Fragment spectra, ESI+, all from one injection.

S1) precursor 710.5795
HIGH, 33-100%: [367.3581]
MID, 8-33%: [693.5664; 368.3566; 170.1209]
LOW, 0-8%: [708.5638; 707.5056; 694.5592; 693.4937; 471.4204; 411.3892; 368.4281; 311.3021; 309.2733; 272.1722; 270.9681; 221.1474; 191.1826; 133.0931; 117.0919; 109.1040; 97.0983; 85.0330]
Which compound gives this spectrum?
[M+NH4]+ of C38H76O10; a weak lead is CCCCCCCCCCCCCCCCCCCCCC(=O)OCCOCCOCCOCCOCCOCCOCCOCCO or something close to it. Likely class: Fatty Acyls. This scan alone may not settle the call. Elutes at 7.9 min.
Fragment ions: m/z 367.3581 C24H47O2+ | m/z 117.0919 C6H13O2+
Structure candidates for C38H76O10 [M+NH4]+, most likely first: CCCCCCCCCCCCCCCCCCCCCC(=O)OCCOCCOCCOCCOCCOCCOCCOCCO, p=0.64 | not listed, p=0.36

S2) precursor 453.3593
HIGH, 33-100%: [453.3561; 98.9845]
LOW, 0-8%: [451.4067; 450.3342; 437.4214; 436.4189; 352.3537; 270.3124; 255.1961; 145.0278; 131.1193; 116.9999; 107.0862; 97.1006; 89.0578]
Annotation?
Small ions: 107.0862 C8H11+, 97.1006 C7H13+. Elutes at 7.7 min.

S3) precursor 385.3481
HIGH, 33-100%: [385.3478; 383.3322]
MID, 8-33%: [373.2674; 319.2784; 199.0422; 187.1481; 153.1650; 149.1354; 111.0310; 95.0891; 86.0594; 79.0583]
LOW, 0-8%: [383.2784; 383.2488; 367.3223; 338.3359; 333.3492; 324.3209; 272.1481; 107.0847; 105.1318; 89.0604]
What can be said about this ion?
Small ions: 107.0847 C8H11+, 89.0604 C4H9O2+, 86.0594 C4H8NO+. Possible markers: 89.0604 (polyethylene glycol unit). Elutes at 8.1 min.

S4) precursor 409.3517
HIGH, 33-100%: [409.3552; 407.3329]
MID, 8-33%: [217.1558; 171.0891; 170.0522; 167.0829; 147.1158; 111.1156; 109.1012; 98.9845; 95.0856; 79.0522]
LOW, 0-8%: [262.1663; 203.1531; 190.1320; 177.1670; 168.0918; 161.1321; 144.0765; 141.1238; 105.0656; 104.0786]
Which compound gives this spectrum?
Small ions: 161.1321 C12H17+, 111.1156 C8H15+, 109.1012 C8H13+, 105.0656 C3H9N2O2+, 95.0856 C7H11+. Elutes at 8.1 min.

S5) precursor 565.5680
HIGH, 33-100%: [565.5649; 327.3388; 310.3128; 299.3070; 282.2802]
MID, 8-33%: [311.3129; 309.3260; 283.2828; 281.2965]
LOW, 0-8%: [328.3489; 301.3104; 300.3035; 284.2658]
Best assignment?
The ion is C36H73N2O2+. This scan alone may not settle the call. Elutes at 8.2 min.

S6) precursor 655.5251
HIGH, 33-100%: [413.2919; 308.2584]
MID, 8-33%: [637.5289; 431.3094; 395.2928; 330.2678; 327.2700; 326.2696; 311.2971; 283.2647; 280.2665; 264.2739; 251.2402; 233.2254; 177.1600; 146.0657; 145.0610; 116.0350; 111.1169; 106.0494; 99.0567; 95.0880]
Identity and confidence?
Ion C37H71N2O7+, likely [M+H]+ of C37H70N2O7; structure open. Likely class: Carboxylic acids and derivatives. Elutes at 8.2 min.
Fragment ions: m/z 431.3094 C22H43N2O6+ | m/z 413.2919 C23H41O6+ | m/z 330.2678 C21H34N2O+• | m/z 326.2696 C19H36NO3+ | m/z 308.2584 C19H34NO2+ | m/z 233.2254 C17H29+ | m/z 177.1600 C8H21N2O2+ | m/z 145.0610 C5H9N2O3+ | m/z 116.0350 C4H6NO3+ | m/z 111.1169 C8H15+ | m/z 106.0494 C3H8NO3+
Structure candidates for C37H70N2O7 [M+H]+, most likely first: CC(C)CCCCCCCCCCCC(=O)OC(CCCCCCCCCCCC(C)C)CC(=O)NCC(=O)NC(CO)C(=O)O, p=0.38 | NAGlySer 15:0/17:0, CCCCCCCCCCCCCCC(=O)OC(CCCCCCCC)CCCCCCCC(=O)NCC(=O)NC(CO)C(=O)O, p=0.09 | CCCC(C)CCCCCCCCCC(CC(=O)NCC(=O)NC(CO)C(=O)O)OC(=O)CCCCCCCCCCCC(C)C, p=0.07 | CCCCCCCCCCCCCCCC(=O)OC(CCCCCCCCCCCCCC)C(=O)NCC(=O)NC(CO)C(=O)O, p=0.06 | not listed, p=0.40

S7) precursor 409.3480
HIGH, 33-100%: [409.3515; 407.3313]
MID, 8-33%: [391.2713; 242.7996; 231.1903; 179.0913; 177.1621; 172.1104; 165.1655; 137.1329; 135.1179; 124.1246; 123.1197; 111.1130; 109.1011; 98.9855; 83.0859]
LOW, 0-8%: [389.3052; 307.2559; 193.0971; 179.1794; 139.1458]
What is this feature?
Small ions: 137.1329 C10H17+, 109.1011 C8H13+, 83.0859 C6H11+. Elutes at 8.1 min.

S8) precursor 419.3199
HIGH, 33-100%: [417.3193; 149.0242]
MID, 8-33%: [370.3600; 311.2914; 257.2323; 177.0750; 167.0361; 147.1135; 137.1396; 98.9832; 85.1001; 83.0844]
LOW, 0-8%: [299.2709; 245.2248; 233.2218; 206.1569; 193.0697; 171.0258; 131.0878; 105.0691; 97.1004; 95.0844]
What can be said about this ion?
Small ions: 105.0691 C8H9+, 97.1004 C7H13+, 85.1001 C6H13+, 83.0844 C6H11+. Elutes at 7.9 min.

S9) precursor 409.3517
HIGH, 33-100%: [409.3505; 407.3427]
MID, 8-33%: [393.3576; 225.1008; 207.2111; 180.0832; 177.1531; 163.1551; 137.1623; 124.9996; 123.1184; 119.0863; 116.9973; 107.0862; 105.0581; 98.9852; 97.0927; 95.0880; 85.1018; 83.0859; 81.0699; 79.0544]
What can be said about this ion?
Small ions: 163.1551 C6H19N4O+, 119.0863 C9H11+, 107.0862 C8H11+, 85.1018 C6H13+, 83.0859 C6H11+, 81.0699 C6H9+, 79.0544 C6H7+. Elutes at 8.1 min.

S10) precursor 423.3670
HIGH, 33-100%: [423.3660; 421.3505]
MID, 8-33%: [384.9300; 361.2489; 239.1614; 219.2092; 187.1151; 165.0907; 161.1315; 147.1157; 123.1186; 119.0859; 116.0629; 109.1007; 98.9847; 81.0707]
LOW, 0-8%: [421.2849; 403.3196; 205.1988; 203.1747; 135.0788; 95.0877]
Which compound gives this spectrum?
Small ions: 161.1315 C12H17+, 119.0859 C9H11+, 109.1007 C8H13+, 81.0707 C6H9+. Elutes at 8.2 min.

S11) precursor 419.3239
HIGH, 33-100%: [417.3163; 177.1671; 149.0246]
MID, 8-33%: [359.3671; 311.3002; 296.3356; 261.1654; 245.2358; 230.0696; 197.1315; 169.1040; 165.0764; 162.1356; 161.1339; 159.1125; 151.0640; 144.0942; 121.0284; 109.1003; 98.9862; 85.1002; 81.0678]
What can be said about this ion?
Small ions: 109.1003 C8H13+, 85.1002 C6H13+. Elutes at 7.9 min.

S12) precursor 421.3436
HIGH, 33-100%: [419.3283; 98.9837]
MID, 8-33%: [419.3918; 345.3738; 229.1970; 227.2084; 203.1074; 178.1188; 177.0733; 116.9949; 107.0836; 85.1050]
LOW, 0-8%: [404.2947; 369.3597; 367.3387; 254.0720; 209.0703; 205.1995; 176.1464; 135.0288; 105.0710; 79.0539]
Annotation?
Best ion formula, uncertain: C23H50O4P+. Elutes at 7.6 min.

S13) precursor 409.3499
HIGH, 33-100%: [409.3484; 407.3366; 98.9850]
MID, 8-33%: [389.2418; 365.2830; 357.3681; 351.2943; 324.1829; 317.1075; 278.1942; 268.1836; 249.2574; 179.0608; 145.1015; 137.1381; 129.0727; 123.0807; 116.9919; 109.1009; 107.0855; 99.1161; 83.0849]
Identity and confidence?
Small ions: 145.1015 C11H13+, 123.0807 C8H11O+, 109.1009 C8H13+, 107.0855 C8H11+, 99.1161 C7H15+, 83.0849 C6H11+. Elutes at 7.9 min.

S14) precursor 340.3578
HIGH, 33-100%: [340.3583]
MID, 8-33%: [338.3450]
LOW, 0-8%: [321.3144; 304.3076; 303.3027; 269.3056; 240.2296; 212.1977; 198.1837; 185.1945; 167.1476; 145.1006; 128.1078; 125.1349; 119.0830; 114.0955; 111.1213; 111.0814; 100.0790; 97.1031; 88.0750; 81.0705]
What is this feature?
Best ion formula, uncertain: C22H46NO+. Elutes at 8.2 min.

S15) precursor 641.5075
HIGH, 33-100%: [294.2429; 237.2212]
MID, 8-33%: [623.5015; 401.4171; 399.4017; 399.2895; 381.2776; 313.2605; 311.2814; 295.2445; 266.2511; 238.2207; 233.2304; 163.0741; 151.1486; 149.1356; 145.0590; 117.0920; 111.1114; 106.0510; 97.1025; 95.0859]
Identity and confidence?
Best ion formula, uncertain: C36H69N2O7+. This scan alone may not settle the call. Elutes at 8.0 min.

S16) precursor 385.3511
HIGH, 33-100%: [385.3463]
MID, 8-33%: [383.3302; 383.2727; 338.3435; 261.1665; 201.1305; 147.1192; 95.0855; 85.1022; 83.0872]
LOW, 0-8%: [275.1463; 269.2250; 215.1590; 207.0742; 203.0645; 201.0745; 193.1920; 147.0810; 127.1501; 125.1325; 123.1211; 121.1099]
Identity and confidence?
Small ions: 125.1325 C9H17+, 95.0855 C7H11+. Elutes at 8.1 min.

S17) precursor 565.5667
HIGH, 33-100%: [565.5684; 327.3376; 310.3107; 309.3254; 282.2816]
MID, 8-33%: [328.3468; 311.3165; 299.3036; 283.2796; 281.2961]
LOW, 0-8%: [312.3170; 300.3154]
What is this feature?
[M+H]+ of C36H72N2O2; probably N-[2-(hexadecanoylamino)ethyl]octadecanamide, CCCCCCCCCCCCCCCCCC(=O)NCCNC(=O)CCCCCCCCCCCCCCC or a near isomer. Elutes at 8.2 min.
Fragment ions: m/z 565.5684 C36H73N2O2+ precursor | m/z 327.3376 C20H43N2O+ | m/z 310.3107 C20H40NO+ | m/z 309.3254 C20H41N2+ | m/z 299.3036 C18H39N2O+ | m/z 281.2961 C18H37N2+
Structure candidates for C36H72N2O2 [M+H]+, most likely first: N-[2-(hexadecanoylamino)ethyl]octadecanamide, CCCCCCCCCCCCCCCCCC(=O)NCCNC(=O)CCCCCCCCCCCCCCC, p=0.72 | not listed, p=0.28

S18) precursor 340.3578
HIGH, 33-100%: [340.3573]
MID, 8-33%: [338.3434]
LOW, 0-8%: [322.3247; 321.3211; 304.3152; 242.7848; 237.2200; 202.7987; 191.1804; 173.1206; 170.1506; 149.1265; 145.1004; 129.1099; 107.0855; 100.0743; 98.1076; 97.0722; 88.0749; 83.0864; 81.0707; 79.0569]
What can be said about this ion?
Best ion formula, uncertain: C22H46NO+. Elutes at 8.2 min.

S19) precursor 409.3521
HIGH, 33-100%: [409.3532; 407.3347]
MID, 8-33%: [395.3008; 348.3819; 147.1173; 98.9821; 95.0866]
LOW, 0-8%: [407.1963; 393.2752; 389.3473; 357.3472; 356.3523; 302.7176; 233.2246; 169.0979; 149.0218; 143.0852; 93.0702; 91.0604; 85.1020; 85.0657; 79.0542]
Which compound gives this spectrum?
Small ions: 147.1173 C11H15+, 143.0852 C11H11+, 93.0702 C7H9+, 85.1020 C6H13+, 85.0657 C5H9O+, 79.0542 C6H7+. Elutes at 8.0 min.

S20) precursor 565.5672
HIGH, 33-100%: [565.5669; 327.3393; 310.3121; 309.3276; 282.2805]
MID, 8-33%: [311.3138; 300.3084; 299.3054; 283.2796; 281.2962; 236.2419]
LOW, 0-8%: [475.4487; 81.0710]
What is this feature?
[M+H]+ of C36H72N2O2; probably N-[2-(hexadecanoylamino)ethyl]octadecanamide, CCCCCCCCCCCCCCCCCC(=O)NCCNC(=O)CCCCCCCCCCCCCCC or a near isomer. Likely class: Fatty Acyls. This scan alone may not settle the call. Elutes at 8.2 min.
Fragment ions: m/z 565.5669 C36H73N2O2+ precursor | m/z 310.3121 C20H40NO+ | m/z 309.3276 C20H41N2+ | m/z 299.3054 C18H39N2O+ | m/z 282.2805 C18H36NO+ | m/z 281.2962 C18H37N2+
Structure candidates for C36H72N2O2 [M+H]+, most likely first: N-[2-(hexadecanoylamino)ethyl]octadecanamide, CCCCCCCCCCCCCCCCCC(=O)NCCNC(=O)CCCCCCCCCCCCCCC, p=0.73 | not listed, p=0.27

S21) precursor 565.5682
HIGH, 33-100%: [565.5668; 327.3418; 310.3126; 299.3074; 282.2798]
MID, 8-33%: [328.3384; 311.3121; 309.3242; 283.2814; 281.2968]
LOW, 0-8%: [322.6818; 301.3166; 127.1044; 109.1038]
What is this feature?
The ion is C36H73N2O2+. This scan alone may not settle the call. Elutes at 8.2 min.

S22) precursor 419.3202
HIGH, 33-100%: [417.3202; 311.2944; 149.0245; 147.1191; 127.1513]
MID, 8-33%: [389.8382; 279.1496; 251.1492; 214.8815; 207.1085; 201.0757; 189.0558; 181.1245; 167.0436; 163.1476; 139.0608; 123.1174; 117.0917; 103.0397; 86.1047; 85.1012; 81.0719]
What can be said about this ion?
Small ions: 163.1476 C12H19+, 123.1174 C9H15+, 117.0917 C6H13O2+, 103.0397 C4H7O3+, 85.1012 C6H13+. Elutes at 7.9 min.

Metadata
Species: Homo sapiens
MS platform: maXis
Study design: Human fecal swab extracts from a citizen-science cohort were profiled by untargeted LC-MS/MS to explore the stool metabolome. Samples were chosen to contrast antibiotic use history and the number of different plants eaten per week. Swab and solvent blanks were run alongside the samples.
Material: feces (swab extract)
Extract: 90% ethanol
Data set: AMG 500 09202016
Tags: Fecal, American Gut, Vegetarian, Carnivore
MassIVE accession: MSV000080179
